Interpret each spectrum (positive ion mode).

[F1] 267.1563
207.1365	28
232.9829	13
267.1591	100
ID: Ion formula probably C15H23O4+. A better scan would help confirm this. Eluted at 557 s.
Peak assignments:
207.1365: C13H19O2+ (C2H4O2 lost)
267.1591: C15H23O4+ (precursor)
Ranked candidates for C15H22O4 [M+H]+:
8-(4-hydroxy-3-methoxyphenyl)octanoic acid, COc1cc(CCCCCCCC(=O)O)ccc1O (0.22)
Gingerol, CCCC(O)CC(=O)CCc1ccc(O)c(OC)c1 (0.05)
COc1cc(CCC(=O)CC(O)C(C)C)ccc1O (0.04)
other (0.69)

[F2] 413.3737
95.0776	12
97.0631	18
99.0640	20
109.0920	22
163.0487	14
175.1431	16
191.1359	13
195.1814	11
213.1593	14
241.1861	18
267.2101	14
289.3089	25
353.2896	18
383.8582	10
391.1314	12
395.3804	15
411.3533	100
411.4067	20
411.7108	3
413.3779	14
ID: Ion formula probably C29H49O+. A better scan would help confirm this. Some main peaks are unassigned, so the spectrum may be mixed. Eluted at 558 s.

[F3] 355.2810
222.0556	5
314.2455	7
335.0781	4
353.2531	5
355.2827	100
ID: Ion formula probably C21H39O4+. A better scan would help confirm this. Eluted at 560 s.

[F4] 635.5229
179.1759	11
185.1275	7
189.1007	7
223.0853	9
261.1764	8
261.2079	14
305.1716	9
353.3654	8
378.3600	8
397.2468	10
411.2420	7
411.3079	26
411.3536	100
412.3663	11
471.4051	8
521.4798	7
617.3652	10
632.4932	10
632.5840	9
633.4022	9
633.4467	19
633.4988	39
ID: Ion formula probably C39H71O6+. A better scan would help confirm this. Some main peaks are unassigned, so the spectrum may be mixed. Eluted at 564 s.

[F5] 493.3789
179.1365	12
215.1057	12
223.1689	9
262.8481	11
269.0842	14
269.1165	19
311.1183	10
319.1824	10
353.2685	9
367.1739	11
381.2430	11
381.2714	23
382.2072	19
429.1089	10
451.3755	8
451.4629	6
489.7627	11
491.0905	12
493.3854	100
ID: Ion formula probably C28H54NaO5+. A better scan would help confirm this. Eluted at 569 s.

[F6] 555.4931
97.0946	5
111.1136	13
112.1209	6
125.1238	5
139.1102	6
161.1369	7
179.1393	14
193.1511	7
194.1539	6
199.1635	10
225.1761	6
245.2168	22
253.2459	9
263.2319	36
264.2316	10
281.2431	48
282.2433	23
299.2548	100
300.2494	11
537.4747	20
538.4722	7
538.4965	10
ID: Ion formula probably C34H67O5+. A better scan would help confirm this. Some main peaks are unassigned, so the spectrum may be mixed. Eluted at 571 s.

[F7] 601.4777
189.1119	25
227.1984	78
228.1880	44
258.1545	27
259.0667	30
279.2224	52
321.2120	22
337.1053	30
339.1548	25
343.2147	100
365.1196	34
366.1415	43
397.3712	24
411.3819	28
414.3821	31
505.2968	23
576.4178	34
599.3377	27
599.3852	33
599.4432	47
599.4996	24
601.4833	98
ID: Ion formula probably C36H66NaO5+. This ion alone may not settle the call. Some main peaks are unassigned, so the spectrum may be mixed. Eluted at 572 s.

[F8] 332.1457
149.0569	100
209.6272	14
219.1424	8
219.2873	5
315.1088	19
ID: Composition C18H22NO5+; not identified further. A better scan would help confirm this. Some main peaks are unassigned, so the spectrum may be mixed. Eluted at 573 s.

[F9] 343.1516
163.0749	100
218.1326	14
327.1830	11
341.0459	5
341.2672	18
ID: Tentatively Di(propylene glycol) dibenzoate, CC(COCC(C)OC(=O)c1ccccc1)OC(=O)c1ccccc1 (C20H22O5, [M+H]+). Eluted at 576 s.
Peak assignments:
163.0749: C10H11O2+ (C10H12O3 lost)
Ranked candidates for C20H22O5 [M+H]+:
Di(propylene glycol) dibenzoate, CC(COCC(C)OC(=O)c1ccccc1)OC(=O)c1ccccc1 (0.52)
other (0.48)

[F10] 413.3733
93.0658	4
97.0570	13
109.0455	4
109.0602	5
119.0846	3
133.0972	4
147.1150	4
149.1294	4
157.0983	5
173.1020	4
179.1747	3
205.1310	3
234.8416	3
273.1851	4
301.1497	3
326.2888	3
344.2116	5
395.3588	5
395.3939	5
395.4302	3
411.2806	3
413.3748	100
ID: Ion formula probably C29H49O+. A better scan would help confirm this. Eluted at 591 s.

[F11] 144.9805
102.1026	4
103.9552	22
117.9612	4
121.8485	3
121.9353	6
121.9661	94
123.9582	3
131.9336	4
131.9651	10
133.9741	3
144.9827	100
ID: Reads as inorganic or metal-containing ion. Eluted at 596 s.

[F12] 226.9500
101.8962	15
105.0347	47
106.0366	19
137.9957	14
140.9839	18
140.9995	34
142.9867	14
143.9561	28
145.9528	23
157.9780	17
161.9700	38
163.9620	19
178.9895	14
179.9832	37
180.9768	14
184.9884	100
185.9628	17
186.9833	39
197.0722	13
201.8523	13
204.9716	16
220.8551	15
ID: Reads as inorganic or metal-containing ion. A better scan would help confirm this. Eluted at 597 s.

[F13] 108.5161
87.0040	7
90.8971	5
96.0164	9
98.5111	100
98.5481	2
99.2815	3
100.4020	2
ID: Reads as inorganic or metal-containing ion. A better scan would help confirm this. Eluted at 598 s.

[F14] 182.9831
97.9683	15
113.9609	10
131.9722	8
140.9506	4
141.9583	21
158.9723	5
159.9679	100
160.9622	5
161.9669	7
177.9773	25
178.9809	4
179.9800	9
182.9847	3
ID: Reads as inorganic or metal-containing ion. Eluted at 598 s.

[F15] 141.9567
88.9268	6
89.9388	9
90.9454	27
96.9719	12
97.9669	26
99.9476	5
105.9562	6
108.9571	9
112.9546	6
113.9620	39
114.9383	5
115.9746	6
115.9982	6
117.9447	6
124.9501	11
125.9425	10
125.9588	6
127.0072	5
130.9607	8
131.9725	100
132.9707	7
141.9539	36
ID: Reads as inorganic or metal-containing ion. A better scan would help confirm this. Eluted at 598 s.

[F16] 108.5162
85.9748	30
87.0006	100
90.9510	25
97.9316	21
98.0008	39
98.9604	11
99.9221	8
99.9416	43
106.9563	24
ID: Reads as inorganic or metal-containing ion. A better scan would help confirm this. Eluted at 599 s.

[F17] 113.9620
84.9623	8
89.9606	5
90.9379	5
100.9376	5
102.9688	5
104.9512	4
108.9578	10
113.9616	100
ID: Reads as iron adduct ion (FeC2H4NO+). A better scan would help confirm this. Eluted at 600 s.

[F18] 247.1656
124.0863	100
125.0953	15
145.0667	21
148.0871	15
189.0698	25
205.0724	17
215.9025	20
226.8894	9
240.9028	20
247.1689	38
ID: Composition C12H19N6+; not identified further. A better scan would help confirm this. Eluted at 600 s.
Peak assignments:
124.0863: C6H10N3+ (C6H9N3 lost)
148.0871: C8H10N3+ (C4H9N3 lost)
247.1689: C12H19N6+ (precursor)

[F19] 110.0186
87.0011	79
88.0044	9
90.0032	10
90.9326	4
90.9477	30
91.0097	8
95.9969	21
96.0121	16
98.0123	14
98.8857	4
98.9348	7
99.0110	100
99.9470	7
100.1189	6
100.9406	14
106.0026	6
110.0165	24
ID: Reads as magnesium adduct ion (MgC2H7O2Na+). A better scan would help confirm this. Eluted at 601 s.

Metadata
Organism: Homo sapiens
Mass spectrometer: maXis
Run details: material: skin swab; extract: 80% methanol; method: reverse phase C18, positive ESI, maXis II; treatment: decomposition of donor body outdoors; clinical group: deceased
Project: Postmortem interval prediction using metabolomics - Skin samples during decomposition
